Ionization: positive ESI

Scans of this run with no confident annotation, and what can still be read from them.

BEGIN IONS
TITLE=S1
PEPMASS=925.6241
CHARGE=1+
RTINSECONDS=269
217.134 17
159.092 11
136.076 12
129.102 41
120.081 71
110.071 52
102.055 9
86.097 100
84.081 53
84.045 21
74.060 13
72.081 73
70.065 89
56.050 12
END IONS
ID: By mass alone: 159.092 C10H11N2+, 136.076 C8H10NO+, 129.102 C6H13N2O+, 120.081 C8H10N+, 110.071 C5H8N3+, 102.055 C4H8NO2+, 86.097 C5H12N+, 84.081 C5H10N+, 84.045 C4H6NO+, 74.060 C3H8NO+, 72.081 C4H10N+, 70.065 C4H8N+, 56.050 C3H6N+. Possible markers: 120.081 (phenylalanine immonium), 110.071 (histidine immonium), 86.097 (leucine or isoleucine immonium).

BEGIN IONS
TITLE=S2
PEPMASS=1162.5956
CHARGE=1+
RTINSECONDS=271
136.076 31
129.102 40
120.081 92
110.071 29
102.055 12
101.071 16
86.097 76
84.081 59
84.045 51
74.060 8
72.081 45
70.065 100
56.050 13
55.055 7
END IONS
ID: By mass alone: 136.076 C8H10NO+, 129.102 C6H13N2O+, 120.081 C8H10N+, 110.071 C5H8N3+, 102.055 C4H8NO2+, 101.071 C4H9N2O+, 86.097 C5H12N+, 84.081 C5H10N+, 84.045 C4H6NO+, 74.060 C3H8NO+, 72.081 C4H10N+, 70.065 C4H8N+, 56.050 C3H6N+, 55.055 C4H7+. Possible markers: 136.076 (tyrosine immonium), 120.081 (phenylalanine immonium), 110.071 (histidine immonium).

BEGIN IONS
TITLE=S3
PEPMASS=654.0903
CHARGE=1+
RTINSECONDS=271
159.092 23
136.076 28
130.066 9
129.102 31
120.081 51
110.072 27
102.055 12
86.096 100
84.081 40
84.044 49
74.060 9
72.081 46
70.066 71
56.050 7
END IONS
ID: By mass alone: 159.092 C10H11N2+, 136.076 C8H10NO+, 130.066 C9H8N+, 129.102 C6H13N2O+, 120.081 C8H10N+, 110.072 C5H8N3+, 102.055 C4H8NO2+, 86.096 C5H12N+, 84.081 C5H10N+, 84.044 C4H6NO+, 74.060 C3H8NO+, 72.081 C4H10N+, 70.066 C4H8N+, 56.050 C3H6N+. Possible markers: 159.092 (tryptophan immonium), 136.076 (tyrosine immonium), 120.081 (phenylalanine immonium).

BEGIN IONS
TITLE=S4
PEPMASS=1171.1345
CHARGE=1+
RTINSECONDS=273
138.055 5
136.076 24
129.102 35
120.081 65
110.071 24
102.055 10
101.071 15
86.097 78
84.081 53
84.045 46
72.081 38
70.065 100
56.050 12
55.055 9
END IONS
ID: By mass alone: 138.055 C7H8NO2+, 136.076 C8H10NO+, 120.081 C8H10N+, 110.071 C5H8N3+, 102.055 C4H8NO2+, 101.071 C4H9N2O+, 86.097 C5H12N+, 84.081 C5H10N+, 84.045 C4H6NO+, 72.081 C4H10N+, 70.065 C4H8N+, 56.050 C3H6N+, 55.055 C4H7+. Possible markers: 136.076 (tyrosine immonium), 120.081 (phenylalanine immonium), 110.071 (histidine immonium).

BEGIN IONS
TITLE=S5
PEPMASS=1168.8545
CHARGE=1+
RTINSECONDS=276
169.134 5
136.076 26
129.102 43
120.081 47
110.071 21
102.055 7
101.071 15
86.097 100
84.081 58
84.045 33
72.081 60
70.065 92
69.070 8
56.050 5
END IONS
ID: By mass alone: 129.102 C6H13N2O+, 120.081 C8H10N+, 110.071 C5H8N3+, 102.055 C4H8NO2+, 101.071 C4H9N2O+, 86.097 C5H12N+, 84.081 C5H10N+, 84.045 C4H6NO+, 72.081 C4H10N+, 70.065 C4H8N+, 69.070 C5H9+. Possible markers: 120.081 (phenylalanine immonium), 110.071 (histidine immonium), 86.097 (leucine or isoleucine immonium).

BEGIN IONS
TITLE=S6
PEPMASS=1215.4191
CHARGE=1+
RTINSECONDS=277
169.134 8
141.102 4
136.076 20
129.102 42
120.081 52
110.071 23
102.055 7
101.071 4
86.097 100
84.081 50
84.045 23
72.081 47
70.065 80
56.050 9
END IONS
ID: By mass alone: 169.134 C9H17N2O+, 129.102 C6H13N2O+, 120.081 C8H10N+, 110.071 C5H8N3+, 102.055 C4H8NO2+, 86.097 C5H12N+, 84.081 C5H10N+, 84.045 C4H6NO+, 72.081 C4H10N+, 70.065 C4H8N+, 56.050 C3H6N+. Possible markers: 120.081 (phenylalanine immonium), 110.071 (histidine immonium), 86.097 (leucine or isoleucine immonium).

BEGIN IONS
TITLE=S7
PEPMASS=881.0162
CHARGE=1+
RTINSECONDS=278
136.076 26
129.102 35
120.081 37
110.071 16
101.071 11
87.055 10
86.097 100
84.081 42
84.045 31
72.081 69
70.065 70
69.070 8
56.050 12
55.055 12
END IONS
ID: By mass alone: 136.076 C8H10NO+, 129.102 C6H13N2O+, 120.081 C8H10N+, 110.071 C5H8N3+, 101.071 C4H9N2O+, 87.055 C3H7N2O+, 86.097 C5H12N+, 84.081 C5H10N+, 84.045 C4H6NO+, 72.081 C4H10N+, 70.065 C4H8N+, 69.070 C5H9+, 56.050 C3H6N+, 55.055 C4H7+. Possible markers: 136.076 (tyrosine immonium), 120.081 (phenylalanine immonium), 110.071 (histidine immonium).

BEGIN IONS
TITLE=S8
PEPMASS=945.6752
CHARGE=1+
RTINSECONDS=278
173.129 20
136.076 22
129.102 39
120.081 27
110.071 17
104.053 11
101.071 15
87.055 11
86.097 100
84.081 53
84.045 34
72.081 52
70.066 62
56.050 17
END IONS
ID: By mass alone: 173.129 C8H17N2O2+, 136.076 C8H10NO+, 129.102 C6H13N2O+, 120.081 C8H10N+, 110.071 C5H8N3+, 101.071 C4H9N2O+, 87.055 C3H7N2O+, 86.097 C5H12N+, 84.081 C5H10N+, 84.045 C4H6NO+, 72.081 C4H10N+, 70.066 C4H8N+, 56.050 C3H6N+. Possible markers: 136.076 (tyrosine immonium), 120.081 (phenylalanine immonium), 110.071 (histidine immonium).

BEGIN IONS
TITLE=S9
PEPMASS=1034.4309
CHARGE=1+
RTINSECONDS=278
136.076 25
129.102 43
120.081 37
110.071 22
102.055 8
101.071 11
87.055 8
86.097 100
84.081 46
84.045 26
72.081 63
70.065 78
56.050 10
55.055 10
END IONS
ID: By mass alone: 136.076 C8H10NO+, 129.102 C6H13N2O+, 120.081 C8H10N+, 110.071 C5H8N3+, 102.055 C4H8NO2+, 101.071 C4H9N2O+, 87.055 C3H7N2O+, 86.097 C5H12N+, 84.081 C5H10N+, 84.045 C4H6NO+, 72.081 C4H10N+, 70.065 C4H8N+, 56.050 C3H6N+, 55.055 C4H7+. Possible markers: 136.076 (tyrosine immonium), 120.081 (phenylalanine immonium), 110.071 (histidine immonium).

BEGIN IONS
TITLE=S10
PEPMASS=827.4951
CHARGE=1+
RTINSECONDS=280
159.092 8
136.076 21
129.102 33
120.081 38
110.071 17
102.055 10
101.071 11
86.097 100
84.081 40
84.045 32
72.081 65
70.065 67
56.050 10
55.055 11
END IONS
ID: By mass alone: 159.092 C10H11N2+, 136.076 C8H10NO+, 129.102 C6H13N2O+, 120.081 C8H10N+, 110.071 C5H8N3+, 102.055 C4H8NO2+, 101.071 C4H9N2O+, 86.097 C5H12N+, 84.081 C5H10N+, 84.045 C4H6NO+, 72.081 C4H10N+, 70.065 C4H8N+, 56.050 C3H6N+, 55.055 C4H7+. Possible markers: 136.076 (tyrosine immonium), 120.081 (phenylalanine immonium), 110.071 (histidine immonium).

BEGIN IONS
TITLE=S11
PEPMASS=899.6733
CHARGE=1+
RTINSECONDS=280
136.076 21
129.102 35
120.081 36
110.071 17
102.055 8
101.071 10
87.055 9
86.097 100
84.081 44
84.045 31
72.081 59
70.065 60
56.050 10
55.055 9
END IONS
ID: By mass alone: 136.076 C8H10NO+, 129.102 C6H13N2O+, 120.081 C8H10N+, 110.071 C5H8N3+, 102.055 C4H8NO2+, 101.071 C4H9N2O+, 87.055 C3H7N2O+, 86.097 C5H12N+, 84.081 C5H10N+, 84.045 C4H6NO+, 72.081 C4H10N+, 70.065 C4H8N+, 56.050 C3H6N+, 55.055 C4H7+. Possible markers: 136.076 (tyrosine immonium), 120.081 (phenylalanine immonium), 110.071 (histidine immonium).

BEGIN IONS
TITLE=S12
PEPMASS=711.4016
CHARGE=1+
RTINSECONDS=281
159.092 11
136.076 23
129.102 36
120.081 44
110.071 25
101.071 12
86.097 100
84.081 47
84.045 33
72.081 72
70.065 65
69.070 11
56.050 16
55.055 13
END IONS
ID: By mass alone: 159.092 C10H11N2+, 136.076 C8H10NO+, 129.102 C6H13N2O+, 120.081 C8H10N+, 110.071 C5H8N3+, 101.071 C4H9N2O+, 86.097 C5H12N+, 84.081 C5H10N+, 84.045 C4H6NO+, 72.081 C4H10N+, 70.065 C4H8N+, 69.070 C5H9+, 56.050 C3H6N+, 55.055 C4H7+. Possible markers: 136.076 (tyrosine immonium), 120.081 (phenylalanine immonium), 110.071 (histidine immonium).

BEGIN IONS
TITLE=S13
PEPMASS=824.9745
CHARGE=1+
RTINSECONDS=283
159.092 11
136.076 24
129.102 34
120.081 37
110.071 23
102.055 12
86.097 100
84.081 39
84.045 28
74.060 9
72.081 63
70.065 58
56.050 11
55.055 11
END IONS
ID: By mass alone: 159.092 C10H11N2+, 136.076 C8H10NO+, 129.102 C6H13N2O+, 120.081 C8H10N+, 110.071 C5H8N3+, 102.055 C4H8NO2+, 86.097 C5H12N+, 84.081 C5H10N+, 84.045 C4H6NO+, 74.060 C3H8NO+, 72.081 C4H10N+, 70.065 C4H8N+, 56.050 C3H6N+, 55.055 C4H7+. Possible markers: 136.076 (tyrosine immonium), 120.081 (phenylalanine immonium), 110.071 (histidine immonium).

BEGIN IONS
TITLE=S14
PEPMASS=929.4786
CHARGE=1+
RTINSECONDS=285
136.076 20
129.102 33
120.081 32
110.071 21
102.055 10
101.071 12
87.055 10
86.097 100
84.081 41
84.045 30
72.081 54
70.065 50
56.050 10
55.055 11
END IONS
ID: By mass alone: 136.076 C8H10NO+, 129.102 C6H13N2O+, 120.081 C8H10N+, 110.071 C5H8N3+, 102.055 C4H8NO2+, 101.071 C4H9N2O+, 87.055 C3H7N2O+, 86.097 C5H12N+, 84.081 C5H10N+, 84.045 C4H6NO+, 72.081 C4H10N+, 70.065 C4H8N+, 56.050 C3H6N+, 55.055 C4H7+. Possible markers: 136.076 (tyrosine immonium), 120.081 (phenylalanine immonium), 110.071 (histidine immonium).

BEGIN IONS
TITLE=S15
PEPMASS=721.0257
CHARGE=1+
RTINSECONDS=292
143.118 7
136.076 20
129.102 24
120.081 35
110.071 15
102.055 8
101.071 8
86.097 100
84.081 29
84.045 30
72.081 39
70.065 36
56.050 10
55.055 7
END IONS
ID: By mass alone: 143.118 C7H15N2O+, 136.076 C8H10NO+, 129.102 C6H13N2O+, 120.081 C8H10N+, 110.071 C5H8N3+, 102.055 C4H8NO2+, 101.071 C4H9N2O+, 86.097 C5H12N+, 84.081 C5H10N+, 84.045 C4H6NO+, 72.081 C4H10N+, 70.065 C4H8N+, 56.050 C3H6N+, 55.055 C4H7+. Possible markers: 136.076 (tyrosine immonium), 120.081 (phenylalanine immonium), 110.071 (histidine immonium).

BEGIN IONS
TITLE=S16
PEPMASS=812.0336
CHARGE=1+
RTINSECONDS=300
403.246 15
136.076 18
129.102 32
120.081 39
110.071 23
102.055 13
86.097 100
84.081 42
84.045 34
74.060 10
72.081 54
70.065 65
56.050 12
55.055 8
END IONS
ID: By mass alone: 136.076 C8H10NO+, 129.102 C6H13N2O+, 120.081 C8H10N+, 110.071 C5H8N3+, 102.055 C4H8NO2+, 86.097 C5H12N+, 84.081 C5H10N+, 84.045 C4H6NO+, 74.060 C3H8NO+, 72.081 C4H10N+, 70.065 C4H8N+, 56.050 C3H6N+, 55.055 C4H7+. Possible markers: 136.076 (tyrosine immonium), 120.081 (phenylalanine immonium), 110.071 (histidine immonium).

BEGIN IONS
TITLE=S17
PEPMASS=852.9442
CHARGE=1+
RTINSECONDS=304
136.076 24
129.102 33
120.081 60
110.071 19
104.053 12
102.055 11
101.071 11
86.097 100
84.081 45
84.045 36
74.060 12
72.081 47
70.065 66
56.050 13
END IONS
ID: By mass alone: 136.076 C8H10NO+, 129.102 C6H13N2O+, 120.081 C8H10N+, 110.071 C5H8N3+, 102.055 C4H8NO2+, 101.071 C4H9N2O+, 86.097 C5H12N+, 84.081 C5H10N+, 84.045 C4H6NO+, 74.060 C3H8NO+, 72.081 C4H10N+, 70.065 C4H8N+, 56.050 C3H6N+. Possible markers: 136.076 (tyrosine immonium), 120.081 (phenylalanine immonium), 110.071 (histidine immonium).

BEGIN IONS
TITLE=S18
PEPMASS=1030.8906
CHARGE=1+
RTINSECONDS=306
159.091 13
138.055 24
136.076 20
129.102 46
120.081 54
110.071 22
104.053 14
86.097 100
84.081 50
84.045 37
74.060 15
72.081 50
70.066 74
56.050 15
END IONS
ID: By mass alone: 159.091 C10H11N2+, 138.055 C7H8NO2+, 136.076 C8H10NO+, 129.102 C6H13N2O+, 120.081 C8H10N+, 110.071 C5H8N3+, 86.097 C5H12N+, 84.081 C5H10N+, 84.045 C4H6NO+, 74.060 C3H8NO+, 72.081 C4H10N+, 70.066 C4H8N+, 56.050 C3H6N+. Possible markers: 136.076 (tyrosine immonium), 120.081 (phenylalanine immonium), 110.071 (histidine immonium).

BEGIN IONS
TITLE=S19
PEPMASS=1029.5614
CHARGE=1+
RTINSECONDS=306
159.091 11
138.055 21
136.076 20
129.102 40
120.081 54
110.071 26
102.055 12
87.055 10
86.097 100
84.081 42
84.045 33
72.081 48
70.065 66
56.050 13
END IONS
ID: By mass alone: 159.091 C10H11N2+, 138.055 C7H8NO2+, 136.076 C8H10NO+, 129.102 C6H13N2O+, 120.081 C8H10N+, 110.071 C5H8N3+, 102.055 C4H8NO2+, 87.055 C3H7N2O+, 86.097 C5H12N+, 84.081 C5H10N+, 84.045 C4H6NO+, 72.081 C4H10N+, 70.065 C4H8N+, 56.050 C3H6N+. Possible markers: 136.076 (tyrosine immonium), 120.081 (phenylalanine immonium), 110.071 (histidine immonium).

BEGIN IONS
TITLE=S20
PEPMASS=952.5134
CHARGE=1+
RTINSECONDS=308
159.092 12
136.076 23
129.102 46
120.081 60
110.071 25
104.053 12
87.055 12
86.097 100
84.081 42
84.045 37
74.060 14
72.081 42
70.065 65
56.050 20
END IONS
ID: By mass alone: 159.092 C10H11N2+, 136.076 C8H10NO+, 129.102 C6H13N2O+, 120.081 C8H10N+, 110.071 C5H8N3+, 87.055 C3H7N2O+, 86.097 C5H12N+, 84.081 C5H10N+, 84.045 C4H6NO+, 74.060 C3H8NO+, 72.081 C4H10N+, 70.065 C4H8N+, 56.050 C3H6N+. Possible markers: 136.076 (tyrosine immonium), 120.081 (phenylalanine immonium), 110.071 (histidine immonium).

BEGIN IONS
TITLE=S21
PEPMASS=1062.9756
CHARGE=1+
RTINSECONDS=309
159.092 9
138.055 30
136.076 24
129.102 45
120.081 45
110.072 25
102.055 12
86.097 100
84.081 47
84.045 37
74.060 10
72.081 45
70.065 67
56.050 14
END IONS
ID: By mass alone: 159.092 C10H11N2+, 138.055 C7H8NO2+, 129.102 C6H13N2O+, 120.081 C8H10N+, 110.072 C5H8N3+, 102.055 C4H8NO2+, 86.097 C5H12N+, 84.081 C5H10N+, 84.045 C4H6NO+, 74.060 C3H8NO+, 72.081 C4H10N+, 70.065 C4H8N+, 56.050 C3H6N+. Possible markers: 120.081 (phenylalanine immonium), 110.072 (histidine immonium), 86.097 (leucine or isoleucine immonium).

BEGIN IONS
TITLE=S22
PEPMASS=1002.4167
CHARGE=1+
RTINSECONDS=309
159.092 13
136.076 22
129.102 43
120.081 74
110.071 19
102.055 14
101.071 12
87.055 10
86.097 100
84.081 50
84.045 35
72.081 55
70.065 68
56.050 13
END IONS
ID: By mass alone: 159.092 C10H11N2+, 136.076 C8H10NO+, 129.102 C6H13N2O+, 120.081 C8H10N+, 110.071 C5H8N3+, 102.055 C4H8NO2+, 101.071 C4H9N2O+, 87.055 C3H7N2O+, 86.097 C5H12N+, 84.081 C5H10N+, 84.045 C4H6NO+, 72.081 C4H10N+, 70.065 C4H8N+, 56.050 C3H6N+. Possible markers: 136.076 (tyrosine immonium), 120.081 (phenylalanine immonium), 110.071 (histidine immonium).

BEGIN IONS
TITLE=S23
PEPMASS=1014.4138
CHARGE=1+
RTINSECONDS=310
138.055 10 C7H8NO2+
136.076 23 C8H10NO+
129.102 46 C6H13N2O+
120.081 50 C8H10N+
110.072 22 C5H8N3+
104.053 11 C4H10NS+
102.055 14 C4H8NO2+
101.071 13 C4H9N2O+
86.097 100 C5H12N+
84.081 54 C5H10N+
84.045 36 C4H6NO+
72.081 52 C4H10N+
70.065 77 C4H8N+
56.050 15 C3H6N+
END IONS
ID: Ion formula probably C43H65N11NaO12S2+. Estimated probability 0.58.
Possible structures for C43H65N11O12S2 [M+Na]+ (probability): Demoxytocin, CCC(C)C1NC(=O)C(Cc2ccc(O)cc2)NC(=O)CCSSCC(C(=O)N2CCCC2C(=O)NC(CC(C)C)C(=O)NCC(N)=O)NC(=O)C(CC(N)=O)NC(=O)C(CCC(N)=O)NC1=O: 0.27 | something else: 0.73

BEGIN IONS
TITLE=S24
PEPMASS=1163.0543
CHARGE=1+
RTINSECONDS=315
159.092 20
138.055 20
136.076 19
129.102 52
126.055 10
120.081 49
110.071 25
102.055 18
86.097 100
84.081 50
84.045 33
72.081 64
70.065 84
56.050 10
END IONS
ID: By mass alone: 159.092 C10H11N2+, 138.055 C7H8NO2+, 136.076 C8H10NO+, 129.102 C6H13N2O+, 126.055 C6H8NO2+, 120.081 C8H10N+, 110.071 C5H8N3+, 102.055 C4H8NO2+, 86.097 C5H12N+, 84.081 C5H10N+, 84.045 C4H6NO+, 72.081 C4H10N+, 70.065 C4H8N+, 56.050 C3H6N+. Possible markers: 159.092 (tryptophan immonium), 136.076 (tyrosine immonium), 120.081 (phenylalanine immonium).

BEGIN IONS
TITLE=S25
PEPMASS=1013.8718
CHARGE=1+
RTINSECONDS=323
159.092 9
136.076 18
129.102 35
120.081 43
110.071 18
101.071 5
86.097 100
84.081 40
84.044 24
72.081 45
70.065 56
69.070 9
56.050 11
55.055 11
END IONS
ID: By mass alone: 159.092 C10H11N2+, 136.076 C8H10NO+, 129.102 C6H13N2O+, 120.081 C8H10N+, 110.071 C5H8N3+, 101.071 C4H9N2O+, 86.097 C5H12N+, 84.081 C5H10N+, 84.044 C4H6NO+, 72.081 C4H10N+, 70.065 C4H8N+, 69.070 C5H9+, 56.050 C3H6N+, 55.055 C4H7+. Possible markers: 136.076 (tyrosine immonium), 120.081 (phenylalanine immonium), 110.071 (histidine immonium).

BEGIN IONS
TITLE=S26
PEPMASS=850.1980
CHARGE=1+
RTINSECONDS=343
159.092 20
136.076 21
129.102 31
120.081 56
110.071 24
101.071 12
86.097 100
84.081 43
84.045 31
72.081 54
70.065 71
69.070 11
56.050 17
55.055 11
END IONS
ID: By mass alone: 159.092 C10H11N2+, 136.076 C8H10NO+, 129.102 C6H13N2O+, 120.081 C8H10N+, 110.071 C5H8N3+, 101.071 C4H9N2O+, 86.097 C5H12N+, 84.081 C5H10N+, 84.045 C4H6NO+, 72.081 C4H10N+, 70.065 C4H8N+, 69.070 C5H9+, 56.050 C3H6N+, 55.055 C4H7+. Possible markers: 159.092 (tryptophan immonium), 136.076 (tyrosine immonium), 120.081 (phenylalanine immonium).

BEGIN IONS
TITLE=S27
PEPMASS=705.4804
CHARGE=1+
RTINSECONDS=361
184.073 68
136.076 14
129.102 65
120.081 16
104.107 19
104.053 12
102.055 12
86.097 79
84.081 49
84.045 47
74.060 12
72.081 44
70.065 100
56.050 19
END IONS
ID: By mass alone: 136.076 C8H10NO+, 129.102 C6H13N2O+, 120.081 C8H10N+, 104.107 C5H14NO+, 102.055 C4H8NO2+, 86.097 C5H12N+, 84.081 C5H10N+, 84.045 C4H6NO+, 74.060 C3H8NO+, 72.081 C4H10N+, 70.065 C4H8N+, 56.050 C3H6N+. Possible markers: 120.081 (phenylalanine immonium), 104.107 (choline), 84.081 (lysine or pipecolate immonium).

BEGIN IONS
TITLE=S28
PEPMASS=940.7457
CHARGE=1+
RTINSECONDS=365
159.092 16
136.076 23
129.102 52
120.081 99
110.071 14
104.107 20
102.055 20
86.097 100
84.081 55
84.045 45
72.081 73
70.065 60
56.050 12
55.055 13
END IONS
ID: By mass alone: 159.092 C10H11N2+, 120.081 C8H10N+, 110.071 C5H8N3+, 104.107 C5H14NO+, 102.055 C4H8NO2+, 86.097 C5H12N+, 84.081 C5H10N+, 84.045 C4H6NO+, 72.081 C4H10N+, 70.065 C4H8N+, 56.050 C3H6N+, 55.055 C4H7+. Possible markers: 159.092 (tryptophan immonium), 120.081 (phenylalanine immonium), 104.107 (choline).

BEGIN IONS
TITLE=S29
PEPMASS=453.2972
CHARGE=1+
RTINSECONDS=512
393.657 4
341.306 31 C21H41O3+
338.872 3
251.922 4
219.971 4
187.036 4 C4H12O6P+
169.026 100 C4H10O5P+
113.000 34 CH6O4P+
90.977 8
89.060 4
81.070 5 C6H9+
80.948 4
71.086 8 C5H11+
57.070 7 C4H9+
END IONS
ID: [M+H]+ of C22H45O7P; a weak lead is CCCCCCCCCCCCCCCCCC(=O)OCC(O)COP(=O)(O)OC or something close to it. Likely class: Glycerophospholipids. Estimated probability 0.63.
Possible structures for C22H45O7P [M+H]+ (probability): CCCCCCCCCCCCCCCCCC(=O)OCC(O)COP(=O)(O)OC: 0.63 | CCCCCCCCCCCCCCCCCC(=O)OC(CO)COP(=O)(O)OC (in silico): 0.03 | something else: 0.34

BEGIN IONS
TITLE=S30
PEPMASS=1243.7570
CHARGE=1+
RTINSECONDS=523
754.823 5
423.361 5 C30H47O+
377.810 5
366.140 67 C14H24NO10+
264.269 22 C18H34N+
254.915 4
204.087 96 C8H14NO5+
186.076 100 C8H12NO4+
168.066 25 C8H10NO3+
144.065 58 C6H10NO3+
138.055 51 C7H8NO2+
126.055 50 C6H8NO2+
114.096 4
60.045 19 C2H6NO+
END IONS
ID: [M+H]+ of C60H110N2O24; a weak lead is iGb4Cer t18:0/16:1, CCCCCCC=CCCCCCCCC(=O)NC(COC1OC(CO)C(OC2OC(CO)C(O)C(OC3OC(CO)C(O)C(OC4OC(CO)C(O)C(O)C4NC(C)=O)C3O)C2O)C(O)C1O)C(O)C(O)CCCCCCCCCCCCCC or something close to it. Likely class: Sphingolipids. Estimated probability 0.52.
